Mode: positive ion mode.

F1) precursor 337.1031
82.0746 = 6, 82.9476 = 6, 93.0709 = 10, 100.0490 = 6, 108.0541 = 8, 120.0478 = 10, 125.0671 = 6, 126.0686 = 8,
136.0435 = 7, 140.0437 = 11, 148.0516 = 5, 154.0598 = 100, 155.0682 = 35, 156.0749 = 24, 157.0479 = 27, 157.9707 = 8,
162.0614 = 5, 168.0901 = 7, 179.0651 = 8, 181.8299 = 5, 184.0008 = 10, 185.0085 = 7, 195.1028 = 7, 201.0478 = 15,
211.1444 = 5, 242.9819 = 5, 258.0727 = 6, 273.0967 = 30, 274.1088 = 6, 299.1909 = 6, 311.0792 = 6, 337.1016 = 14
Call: Best ion formula, uncertain: C18H18NaO5+. This ion alone may not settle the call. RT = 226 s.
Assigned peaks: 155.0682 C6H12NaO3+ | 157.0479 C5H10NaO4+ | 337.1016 C18H18NaO5+ precursor

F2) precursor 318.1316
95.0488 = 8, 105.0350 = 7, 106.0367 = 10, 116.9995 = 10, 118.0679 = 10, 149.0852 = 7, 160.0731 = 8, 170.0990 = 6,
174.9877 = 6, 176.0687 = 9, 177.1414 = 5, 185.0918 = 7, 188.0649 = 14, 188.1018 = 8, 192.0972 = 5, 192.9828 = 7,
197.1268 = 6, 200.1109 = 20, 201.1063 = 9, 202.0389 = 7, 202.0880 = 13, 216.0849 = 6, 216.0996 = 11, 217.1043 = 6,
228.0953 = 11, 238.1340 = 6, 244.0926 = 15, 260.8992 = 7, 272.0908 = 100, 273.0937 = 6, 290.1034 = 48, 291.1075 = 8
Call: C17H20NO5+; most likely C17H19NO5 as [M+H]+. No structure assigned. A better scan would help confirm this. RT = 267 s.
Assigned peaks: 95.0488 C6H7O+ | 272.0908 C15H14NO4+ (C2H6O lost) | 290.1034 C15H16NO5+ (C2H4 lost)

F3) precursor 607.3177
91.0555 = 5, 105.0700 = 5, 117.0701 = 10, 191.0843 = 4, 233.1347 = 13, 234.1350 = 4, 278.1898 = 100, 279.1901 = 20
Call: Fragments with one fitting formula: 117.0701 C9H9+, 105.0700 C8H9+. RT = 272 s

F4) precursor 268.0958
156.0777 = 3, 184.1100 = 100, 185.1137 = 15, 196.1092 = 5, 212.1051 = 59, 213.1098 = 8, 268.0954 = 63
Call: Best ion formula, uncertain: C16H14NO3+. A better scan would help confirm this. RT = 309 s

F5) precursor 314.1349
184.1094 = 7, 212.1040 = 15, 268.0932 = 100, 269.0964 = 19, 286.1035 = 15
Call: Mass differences fit C2H4 to 286.1035, C2H6O to 268.0932. Ranked ion formulas (unconfirmed): C13H20N3O6+ 0.26; C11H25NO7P+ 0.13. RT = 331 s

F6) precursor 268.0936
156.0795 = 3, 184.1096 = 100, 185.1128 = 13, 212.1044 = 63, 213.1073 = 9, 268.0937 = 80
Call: Ranked ion formulas (unconfirmed): C9H19NO6P+ 0.36. RT = 333 s

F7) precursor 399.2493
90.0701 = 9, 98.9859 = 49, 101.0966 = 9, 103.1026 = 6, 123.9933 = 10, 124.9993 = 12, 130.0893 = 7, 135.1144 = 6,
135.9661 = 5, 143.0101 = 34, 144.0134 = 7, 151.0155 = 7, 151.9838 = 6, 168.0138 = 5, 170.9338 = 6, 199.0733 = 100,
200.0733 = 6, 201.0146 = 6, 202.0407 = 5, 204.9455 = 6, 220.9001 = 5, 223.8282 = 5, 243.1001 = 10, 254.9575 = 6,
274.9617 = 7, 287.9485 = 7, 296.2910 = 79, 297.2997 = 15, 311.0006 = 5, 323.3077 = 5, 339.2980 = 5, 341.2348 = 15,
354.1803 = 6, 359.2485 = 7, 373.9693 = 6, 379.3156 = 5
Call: Tentatively Tri(butoxyethyl)phosphate, CCCCOCCOP(=O)(OCCOCCCC)OCCOCCCC (C18H39O7P, [M+H]+). RT = 400 s

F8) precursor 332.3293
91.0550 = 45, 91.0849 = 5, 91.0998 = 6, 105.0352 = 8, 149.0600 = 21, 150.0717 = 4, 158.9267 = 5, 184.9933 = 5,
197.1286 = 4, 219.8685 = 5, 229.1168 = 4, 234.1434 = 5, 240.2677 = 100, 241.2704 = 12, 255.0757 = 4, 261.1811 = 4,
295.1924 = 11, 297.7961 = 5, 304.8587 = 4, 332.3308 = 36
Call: [M]+ of C23H42N; probably Benzyl-dimethyl-tetradecylammonium, CCCCCCCCCCCCCC[N+](C)(C)Cc1ccccc1 or a near isomer. Likely class: Benzene and substituted derivatives. A better scan would help confirm this. RT = 407 s.
Assigned peaks: 91.0550 C7H7+ | 240.2677 C16H34N+ (C7H8 lost) | 332.3308 C23H42N+ precursor
Structure candidates, most likely first: Benzyl-dimethyl-tetradecylammonium, CCCCCCCCCCCCCC[N+](C)(C)Cc1ccccc1 as [M]+, p=0.45 | N-benzylhexadecan-1-amine, CCCCCCCCCCCCCCCCNCc1ccccc1 as [M+H]+, p=0.03 | Piptamine(antibiotic), CCCCCCCCCCCCCCCN(C)Cc1ccccc1 as [M+H]+, p=0.03 | something else, p=0.49

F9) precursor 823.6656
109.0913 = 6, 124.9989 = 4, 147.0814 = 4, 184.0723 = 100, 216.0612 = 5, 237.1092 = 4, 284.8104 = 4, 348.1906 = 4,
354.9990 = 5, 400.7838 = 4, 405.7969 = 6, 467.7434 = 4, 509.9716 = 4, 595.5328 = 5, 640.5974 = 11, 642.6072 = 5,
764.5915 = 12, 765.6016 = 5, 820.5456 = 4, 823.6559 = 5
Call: Best ion formula, uncertain: C46H93N2NaO6P+. RT = 538 s.
Assigned peaks: 640.5974 C41H79NNaO2+ | 764.5915 C43H84NNaO6P+ (C3H9N lost) | 823.6559 C46H93N2NaO6P+ precursor

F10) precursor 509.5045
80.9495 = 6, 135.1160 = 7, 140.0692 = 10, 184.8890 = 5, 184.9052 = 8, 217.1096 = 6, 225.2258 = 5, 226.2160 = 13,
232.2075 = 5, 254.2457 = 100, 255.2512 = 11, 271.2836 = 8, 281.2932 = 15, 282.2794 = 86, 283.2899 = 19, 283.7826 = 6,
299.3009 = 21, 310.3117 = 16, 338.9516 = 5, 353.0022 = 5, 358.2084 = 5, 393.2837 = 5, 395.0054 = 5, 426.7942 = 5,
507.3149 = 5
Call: Best ion formula, uncertain: C32H65N2O2+. A better scan would help confirm this. RT = 624 s

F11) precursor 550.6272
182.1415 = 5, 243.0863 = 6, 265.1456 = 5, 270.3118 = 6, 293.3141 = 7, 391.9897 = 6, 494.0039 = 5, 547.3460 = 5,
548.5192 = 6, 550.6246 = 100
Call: Best ion formula, uncertain: C38H80N+. RT = 674 s

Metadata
Mass spectrometer: impact
Method: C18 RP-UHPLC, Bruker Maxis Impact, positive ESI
Material: standard mix (sulfamethazine, sulfadimethoxine)
Run type: standard
Dataset: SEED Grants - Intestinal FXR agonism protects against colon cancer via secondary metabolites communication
Tags: SEED Grants, Mouse, GNPS, Metabolomics
